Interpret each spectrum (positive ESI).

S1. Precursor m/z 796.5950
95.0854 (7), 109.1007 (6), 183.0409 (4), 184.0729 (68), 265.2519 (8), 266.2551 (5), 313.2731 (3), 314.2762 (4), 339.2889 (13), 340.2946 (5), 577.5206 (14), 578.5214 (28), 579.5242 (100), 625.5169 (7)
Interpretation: Low-mass fragments fit 109.1007 C8H13+, 95.0854 C7H11+. It comes off at 2960 s.

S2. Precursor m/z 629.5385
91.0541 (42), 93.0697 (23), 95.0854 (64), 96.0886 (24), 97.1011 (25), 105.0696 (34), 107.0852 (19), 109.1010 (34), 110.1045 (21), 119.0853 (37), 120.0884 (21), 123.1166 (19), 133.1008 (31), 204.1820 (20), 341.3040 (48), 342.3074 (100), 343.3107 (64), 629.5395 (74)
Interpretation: Ion formula probably C41H71O4+. The selected precursor is its M+2 isotope peak. (p = 0.87). It comes off at 2972 s.

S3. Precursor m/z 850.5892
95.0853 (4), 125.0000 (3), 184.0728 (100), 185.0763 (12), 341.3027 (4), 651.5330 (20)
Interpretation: Ion C48H85NO9P+, likely [M+H]+ of C48H84NO9P; structure open. (p = 0.84). It comes off at 2987 s.
Peaks: 184.0728 C5H15NO4P+

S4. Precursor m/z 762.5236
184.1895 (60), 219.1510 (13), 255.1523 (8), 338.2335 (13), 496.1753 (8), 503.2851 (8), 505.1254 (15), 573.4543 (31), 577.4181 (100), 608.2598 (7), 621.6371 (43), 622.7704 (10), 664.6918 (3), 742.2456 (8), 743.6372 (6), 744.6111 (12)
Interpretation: Ion formula C40H77NO10P+; adduct and structure open. A better scan would help confirm this. It comes off at 2999 s.

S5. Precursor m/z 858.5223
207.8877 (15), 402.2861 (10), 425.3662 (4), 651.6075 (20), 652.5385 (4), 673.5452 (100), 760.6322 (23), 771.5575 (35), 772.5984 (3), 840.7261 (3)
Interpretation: Ion C46H78NNaO10P+, likely [M+Na]+ of C46H78NO10P; structure open. A better scan would help confirm this. (p = 0.91). It comes off at 3020 s.

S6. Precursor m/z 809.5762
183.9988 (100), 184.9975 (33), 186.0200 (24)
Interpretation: Ion formula probably C45H82N2O8P+. A better scan would help confirm this. It comes off at 3023 s.

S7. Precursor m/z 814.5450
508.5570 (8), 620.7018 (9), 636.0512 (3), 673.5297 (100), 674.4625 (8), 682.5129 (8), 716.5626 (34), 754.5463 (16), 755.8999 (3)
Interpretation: Ion formula probably C44H79NO10P+. The selected precursor is its M+2 isotope peak. (p = 0.62). It comes off at 3043 s.

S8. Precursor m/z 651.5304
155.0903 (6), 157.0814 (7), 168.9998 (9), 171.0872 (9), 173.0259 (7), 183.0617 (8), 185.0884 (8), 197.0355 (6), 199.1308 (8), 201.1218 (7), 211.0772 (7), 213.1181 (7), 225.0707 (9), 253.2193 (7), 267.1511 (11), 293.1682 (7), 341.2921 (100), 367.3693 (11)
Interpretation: Ion formula C43H71O4+; adduct and structure open. A better scan would help confirm this. Much of the strong signal is not assigned to this ion. It comes off at 3045 s.

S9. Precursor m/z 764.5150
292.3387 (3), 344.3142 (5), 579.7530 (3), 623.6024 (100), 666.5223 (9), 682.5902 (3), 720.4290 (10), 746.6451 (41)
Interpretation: Ion formula C43H75NO8P+; adduct and structure open. A better scan would help confirm this. Much of the strong signal is not assigned to this ion. It comes off at 3059 s.

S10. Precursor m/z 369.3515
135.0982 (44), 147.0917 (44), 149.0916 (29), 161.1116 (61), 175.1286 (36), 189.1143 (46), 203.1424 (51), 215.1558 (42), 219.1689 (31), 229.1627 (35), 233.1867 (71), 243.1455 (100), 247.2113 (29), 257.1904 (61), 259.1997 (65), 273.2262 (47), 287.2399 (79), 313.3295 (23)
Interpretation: Ion formula C27H45+; adduct and structure open. A better scan would help confirm this. Much of the strong signal is not assigned to this ion. It comes off at 3061 s.

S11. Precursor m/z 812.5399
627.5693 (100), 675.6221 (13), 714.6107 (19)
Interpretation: Ion formula probably C44H79NO10P+. It comes off at 3075 s.
Peaks: 627.5693 C42H75O3+

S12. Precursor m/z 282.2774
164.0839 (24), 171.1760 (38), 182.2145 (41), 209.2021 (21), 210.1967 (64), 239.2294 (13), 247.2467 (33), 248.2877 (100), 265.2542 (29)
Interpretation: Ion formula probably C18H36NO+. Much of the strong signal is not assigned to this ion. It comes off at 3107 s.

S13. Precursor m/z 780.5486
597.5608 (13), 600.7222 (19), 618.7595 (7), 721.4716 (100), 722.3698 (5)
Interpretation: Ion formula probably C42H80NNaO8P+. It comes off at 3114 s.

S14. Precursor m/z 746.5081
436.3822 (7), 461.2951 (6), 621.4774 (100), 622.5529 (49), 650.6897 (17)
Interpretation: Likely the lipid PE 38:6 (C43H74NO8P, [M+H-H2O]+). (p = 0.75). It comes off at 3119 s.
Peaks: 622.5529 C42H72NO2+

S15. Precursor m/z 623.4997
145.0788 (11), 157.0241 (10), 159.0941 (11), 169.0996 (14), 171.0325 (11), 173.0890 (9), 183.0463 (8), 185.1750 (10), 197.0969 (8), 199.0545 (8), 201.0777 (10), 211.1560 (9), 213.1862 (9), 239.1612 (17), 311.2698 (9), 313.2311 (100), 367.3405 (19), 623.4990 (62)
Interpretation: Ion formula C41H67O4+; adduct and structure open. A better scan would help confirm this. Much of the strong signal is not assigned to this ion. It comes off at 3121 s.

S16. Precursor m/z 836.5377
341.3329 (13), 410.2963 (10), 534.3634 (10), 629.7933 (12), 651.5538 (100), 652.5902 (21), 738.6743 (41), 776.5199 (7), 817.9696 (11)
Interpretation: A weak lead: PS 40:6, C46H78NO10P, [M+H]+. A better scan would help confirm this. (p = 0.65). It comes off at 3135 s.
Peaks: 651.5538 C40H75O6+; 776.5199 C44H75NO8P+ loss of C2H4O2

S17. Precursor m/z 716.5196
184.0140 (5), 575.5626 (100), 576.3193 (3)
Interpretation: Ion formula probably C39H75NO8P+. Likely class: Glycerophospholipids. (p = 0.72). It comes off at 3159 s.

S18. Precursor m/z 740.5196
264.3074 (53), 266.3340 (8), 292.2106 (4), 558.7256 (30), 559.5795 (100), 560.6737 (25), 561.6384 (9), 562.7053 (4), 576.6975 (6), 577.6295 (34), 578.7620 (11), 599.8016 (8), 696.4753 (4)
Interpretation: Ion formula probably C41H75NO8P+. Much of the strong signal is not assigned to this ion. It comes off at 3160 s.

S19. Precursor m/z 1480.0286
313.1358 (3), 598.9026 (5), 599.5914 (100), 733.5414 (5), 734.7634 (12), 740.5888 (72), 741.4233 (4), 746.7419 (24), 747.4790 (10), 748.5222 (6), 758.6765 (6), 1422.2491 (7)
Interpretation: Ion formula probably C82H149N2O16P2+. This ion alone may not settle the call. Much of the strong signal is not assigned to this ion. It comes off at 3173 s.

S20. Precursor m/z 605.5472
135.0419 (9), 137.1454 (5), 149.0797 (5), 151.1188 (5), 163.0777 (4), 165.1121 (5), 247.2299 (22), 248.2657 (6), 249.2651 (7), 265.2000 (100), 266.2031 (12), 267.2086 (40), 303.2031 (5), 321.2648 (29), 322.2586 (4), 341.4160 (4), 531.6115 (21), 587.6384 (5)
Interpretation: Ion formula C39H73O4+; adduct and structure open. A better scan would help confirm this. It comes off at 3180 s.

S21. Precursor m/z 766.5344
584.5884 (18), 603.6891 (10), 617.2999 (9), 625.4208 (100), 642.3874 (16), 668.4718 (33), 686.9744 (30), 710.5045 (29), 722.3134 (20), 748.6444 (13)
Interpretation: Ion formula C43H77NO8P+; adduct and structure open. A better scan would help confirm this. It comes off at 3187 s.

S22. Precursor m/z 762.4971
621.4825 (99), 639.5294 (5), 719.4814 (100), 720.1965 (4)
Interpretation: Ion C41H74NNaO8P+, likely [M+Na]+ of C41H74NO8P; structure open. A better scan would help confirm this. (p = 0.86). It comes off at 3188 s.
Peaks: 621.4825 C39H66NaO4+; 639.5294 C40H72NaO4+; 719.4814 C39H71NNaO7P+•

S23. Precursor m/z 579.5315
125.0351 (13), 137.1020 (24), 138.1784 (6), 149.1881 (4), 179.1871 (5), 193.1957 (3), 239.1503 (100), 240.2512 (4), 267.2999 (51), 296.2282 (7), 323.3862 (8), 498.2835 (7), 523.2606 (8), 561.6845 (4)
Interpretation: Ion formula C37H71O4+; adduct and structure open. A better scan would help confirm this. It comes off at 3190 s.

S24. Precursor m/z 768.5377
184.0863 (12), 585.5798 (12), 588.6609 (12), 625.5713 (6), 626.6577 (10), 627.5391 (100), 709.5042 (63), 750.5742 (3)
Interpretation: Ion formula probably C46H74NO8+. (p = 0.55). It comes off at 3193 s.
Peaks: 627.5391 C44H69NO+•; 709.5042 C44H69O7+ loss of C2H5NO

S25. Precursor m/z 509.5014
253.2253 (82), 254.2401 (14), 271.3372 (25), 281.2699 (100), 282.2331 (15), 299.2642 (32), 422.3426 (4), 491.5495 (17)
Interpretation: Ion formula C32H65N2O2+; adduct and structure open. A better scan would help confirm this. It comes off at 3224 s.

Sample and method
Source: Mus musculus
MS platform: LTQ Orbitrap Velos
This injection: strain: C57BL/6J; time: 2 days; extract: MPLEx chloroform/methanol, lipid phase; material: brain cortex; treatment: wild-type West Nile virus; method: LC-MS/MS lipidomics, positive mode, C18 150 mm
Dataset: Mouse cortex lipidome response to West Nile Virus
Tags: omics, lipidomics, WNV
